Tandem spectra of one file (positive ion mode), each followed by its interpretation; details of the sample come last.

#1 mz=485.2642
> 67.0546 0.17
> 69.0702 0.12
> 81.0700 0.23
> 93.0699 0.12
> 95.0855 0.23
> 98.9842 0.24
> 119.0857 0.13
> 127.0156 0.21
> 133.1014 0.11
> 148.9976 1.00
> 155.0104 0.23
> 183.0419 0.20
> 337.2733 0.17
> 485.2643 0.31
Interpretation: Tentative composition C23H43NaO7P+. Another ion of the same compound would help confirm this. Elutes at 351 s.
Peak assignments: 485.2643 = C23H43NaO7P+ precursor; 148.9976 = C2H7NaO4P+; 133.1014 = C10H13+; 119.0857 = C9H11+; 95.0855 = C7H11+; 93.0699 = C7H9+; 81.0700 = C6H9+; 69.0702 = C5H9+; 67.0546 = C5H7+

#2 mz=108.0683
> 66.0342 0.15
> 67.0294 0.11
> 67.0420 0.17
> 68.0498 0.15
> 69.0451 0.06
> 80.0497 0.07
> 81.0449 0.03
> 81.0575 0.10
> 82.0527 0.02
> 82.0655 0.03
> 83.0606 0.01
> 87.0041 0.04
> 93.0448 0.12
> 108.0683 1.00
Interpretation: Mass differences fit HCN to 81.0575. By mass alone: 93.0448 C5H5N2+, 81.0449 C4H5N2+, 80.0497 C5H6N+, 69.0451 C3H5N2+, 68.0498 C4H6N+, 67.0294 C3H3N2+, 66.0342 C4H4N+. Elutes at 351 s.

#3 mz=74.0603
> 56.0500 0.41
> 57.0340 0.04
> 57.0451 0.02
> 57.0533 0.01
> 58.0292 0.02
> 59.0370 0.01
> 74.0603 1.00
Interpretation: C3H8NO+; most likely C3H7NO as [M+H]+. No structure assigned. Elutes at 350 s.
Chance of each structure for C3H7NO [M+H]+: Aminoacetone, CC(=O)CN 0.42; Acetone oxime, CC(C)=NO 0.06; N-Methylacetamide, CNC(C)=O 0.03; 3-Aminopropanal, NCCC=O 0.03; other 0.46
Peak assignments: 74.0603 = C3H8NO+ precursor; 58.0292 = C2H4NO+ (loss of CH4); 57.0340 = C3H5O+ (loss of NH3); 56.0500 = C3H6N+ (loss of H2O)

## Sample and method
Species: Mus musculus
MS platform: Q-Exactive
Study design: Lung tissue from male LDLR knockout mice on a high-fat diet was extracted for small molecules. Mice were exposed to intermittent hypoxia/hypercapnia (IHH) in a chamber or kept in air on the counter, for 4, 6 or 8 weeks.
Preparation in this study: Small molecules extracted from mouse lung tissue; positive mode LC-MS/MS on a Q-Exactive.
This injection: genotype: LDLR knockout; medium: high-fat diet; time: 6 weeks; setting: On counter; material: lung tissue; latitude and longitude as deposited: 32.84 N, 117.26 W; method: positive mode LC-MS/MS, Q-Exactive; treatment: air control
Dataset: Mouse Lung Tissue Extract
Keywords: Mouse, Lung
